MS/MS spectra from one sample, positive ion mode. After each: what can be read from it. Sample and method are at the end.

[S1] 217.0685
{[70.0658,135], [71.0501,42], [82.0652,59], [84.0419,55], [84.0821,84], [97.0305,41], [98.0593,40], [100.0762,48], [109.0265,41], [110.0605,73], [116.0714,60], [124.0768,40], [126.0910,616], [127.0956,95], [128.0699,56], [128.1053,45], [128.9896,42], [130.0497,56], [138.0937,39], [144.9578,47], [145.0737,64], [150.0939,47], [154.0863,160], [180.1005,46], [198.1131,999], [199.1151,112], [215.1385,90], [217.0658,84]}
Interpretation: By mass alone: 110.0605 C6H8NO+, 82.0652 C5H8N+. RT 0.4 min.

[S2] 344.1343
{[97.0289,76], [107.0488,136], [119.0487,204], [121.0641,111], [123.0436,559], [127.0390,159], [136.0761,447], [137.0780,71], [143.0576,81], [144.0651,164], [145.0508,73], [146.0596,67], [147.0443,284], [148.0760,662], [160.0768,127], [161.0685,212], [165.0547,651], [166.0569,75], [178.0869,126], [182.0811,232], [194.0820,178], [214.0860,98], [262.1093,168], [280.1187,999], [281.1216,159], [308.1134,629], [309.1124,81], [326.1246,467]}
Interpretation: Likely N-Fructosyl tyrosine, O=C(O)C(Cc1ccc(O)cc1)NCC1(O)OC(CO)C(O)C1O or a close isomer (C15H21NO8, [M+H]+). RT 0.4 min.
Annotated peaks: 97.0289 C5H5O2+ | 107.0488 C7H7O+ | 119.0487 C8H7O+ | 121.0641 C8H9O+ | 123.0436 C7H7O2+ | 127.0390 C6H7O3+ | 136.0761 C8H10NO+ | 144.0651 C6H10NO3+ | 146.0596 C9H8NO+ | 147.0443 C9H7O2+ | 148.0760 C9H10NO+ | 165.0547 C9H9O3+ | 178.0869 C10H12NO2+ | 182.0811 C9H12NO3+ | 194.0820 C10H12NO3+ | 214.0860 C13H12NO2+ | 280.1187 C14H18NO5+ (loss of CH2O2 + H2O) | 308.1134 C15H18NO6+ (loss of 2 H2O)
Ranked candidates for C15H21NO8 [M+H]+: N-(1-deoxy-fructopyranos-1-yl)-tyrosine betaine, O=C(O)C(Cc1ccc(O)cc1)NCC1(O)OCC(O)C(O)C1O, p=16% | N-Fructosyl tyrosine, O=C(O)C(Cc1ccc(O)cc1)NCC1(O)OC(CO)C(O)C1O, p=16% | O=C(O)C(Cc1ccc(O)cc1)NCC(=O)C(O)C(O)C(O)CO, p=4% | something else, p=64%

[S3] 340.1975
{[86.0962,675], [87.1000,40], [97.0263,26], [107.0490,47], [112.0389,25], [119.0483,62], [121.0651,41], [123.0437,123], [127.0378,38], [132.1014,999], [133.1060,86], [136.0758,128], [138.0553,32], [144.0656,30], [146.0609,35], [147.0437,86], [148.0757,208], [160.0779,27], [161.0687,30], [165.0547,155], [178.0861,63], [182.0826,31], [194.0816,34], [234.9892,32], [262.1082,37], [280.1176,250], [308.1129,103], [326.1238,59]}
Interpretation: By mass alone: 136.0758 C8H10NO+, 132.1014 C6H14NO2+, 123.0437 C7H7O2+, 86.0962 C5H12N+. Commonly read as 86.0962 (leucine or isoleucine immonium), though other structures fit. Candidate ion formulas, none certain: C14H30NO8+, score 0.33. RT 0.6 min.

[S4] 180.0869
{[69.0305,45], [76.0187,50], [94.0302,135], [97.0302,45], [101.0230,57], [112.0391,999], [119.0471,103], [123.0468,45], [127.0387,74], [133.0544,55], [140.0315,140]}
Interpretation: Ion formula probably C6H14NO5+. RT 0.6 min.
Annotated peaks: 101.0230 C4H5O3+ (loss of C2H9NO2) | 112.0391 C5H6NO2+ (loss of CH8O3) | 127.0387 C6H7O3+ (loss of 2 H2O + NH3)
Ranked candidates for C6H13NO5 [M+H]+: 5-aminooxy-2-methoxyoxane-3,4-diol, COC1OCC(ON)C(O)C1O, p=9% | 5-amino-2,3-dihydroxy-4-methoxypentanoic acid, COC(CN)C(O)C(O)C(=O)O, p=5% | 2-(aminooxymethyl)-5-methoxyoxolane-3,4-diol, COC1OC(CON)C(O)C1O, p=4% | 6-[(hydroxyamino)methyl]-3-methoxy-1,4-dioxan-2-ol, COC1OCC(CNO)OC1O, p=3% | something else, p=79%

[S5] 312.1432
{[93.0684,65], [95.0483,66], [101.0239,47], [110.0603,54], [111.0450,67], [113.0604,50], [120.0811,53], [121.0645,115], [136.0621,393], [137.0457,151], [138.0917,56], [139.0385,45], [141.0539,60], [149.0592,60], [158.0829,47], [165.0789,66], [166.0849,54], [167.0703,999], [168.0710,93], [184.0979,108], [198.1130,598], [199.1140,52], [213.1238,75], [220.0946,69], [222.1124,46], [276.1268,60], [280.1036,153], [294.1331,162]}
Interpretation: Neutral losses: H2O to 294.1331. By mass alone: 167.0703 C9H11O3+, 138.0917 C8H12NO+, 137.0457 C5H5N4O+, 121.0645 C8H9O+, 120.0811 C8H10N+, 110.0603 C6H8NO+. RT 0.7 min.

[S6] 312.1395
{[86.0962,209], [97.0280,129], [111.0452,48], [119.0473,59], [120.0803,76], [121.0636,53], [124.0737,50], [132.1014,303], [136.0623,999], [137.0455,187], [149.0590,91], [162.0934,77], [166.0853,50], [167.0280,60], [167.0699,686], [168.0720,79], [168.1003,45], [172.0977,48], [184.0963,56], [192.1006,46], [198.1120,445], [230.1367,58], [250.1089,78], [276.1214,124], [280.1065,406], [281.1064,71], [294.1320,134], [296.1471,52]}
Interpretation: By mass alone: 137.0455 C5H5N4O+, 132.1014 C6H14NO2+, 120.0803 C8H10N+, 97.0280 C5H5O2+, 86.0962 C5H12N+. Commonly read as 86.0962 (leucine or isoleucine immonium), though other structures fit. RT 0.6 min.

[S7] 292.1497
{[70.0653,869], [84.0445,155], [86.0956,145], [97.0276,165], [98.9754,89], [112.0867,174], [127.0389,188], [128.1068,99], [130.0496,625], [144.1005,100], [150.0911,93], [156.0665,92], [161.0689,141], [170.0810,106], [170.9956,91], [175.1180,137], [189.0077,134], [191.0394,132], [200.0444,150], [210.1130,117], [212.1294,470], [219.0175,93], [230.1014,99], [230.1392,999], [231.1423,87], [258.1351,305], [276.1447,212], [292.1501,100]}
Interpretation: Neutral losses: C6H12O6 to 112.0867. By mass alone: 170.0810 C8H12NO3+, 150.0911 C9H12NO+, 130.0496 C5H8NO3+, 128.1068 C7H14NO+, 127.0389 C6H7O3+, 112.0867 C5H10N3+, 84.0445 C4H6NO+, 70.0653 C4H8N+. Commonly read as 84.0445 (glutamate or glutamine fragment), 70.0653 (proline immonium), though other structures fit. RT 0.4 min.

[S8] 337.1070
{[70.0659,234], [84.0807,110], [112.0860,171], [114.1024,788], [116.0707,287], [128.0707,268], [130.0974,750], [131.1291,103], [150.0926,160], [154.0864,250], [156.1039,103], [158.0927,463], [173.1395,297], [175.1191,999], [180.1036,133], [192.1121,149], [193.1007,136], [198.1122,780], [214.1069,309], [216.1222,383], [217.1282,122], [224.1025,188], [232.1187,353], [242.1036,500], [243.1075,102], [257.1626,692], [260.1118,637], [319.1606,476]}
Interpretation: By mass alone: 158.0927 C6H12N3O2+, 154.0864 C8H12NO2+, 131.1291 C5H15N4+, 130.0974 C5H12N3O+, 128.0707 C6H10NO2+, 116.0707 C5H10NO2+, 114.1024 C5H12N3+, 84.0807 C5H10N+. RT 0.2 min.

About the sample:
Source given for the study: food metagenome
Mass spectrometer: maXis
Preparation in this study: Foods extracted in ethanol; C18 reversed-phase UHPLC on a Bruker maXis Impact, positive polarity LC-MS/MS.
Dose: 10x dilution
Extract: ethanol
Method: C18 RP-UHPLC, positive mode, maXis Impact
Material: food
Dataset: FOOD Project - Plate 1
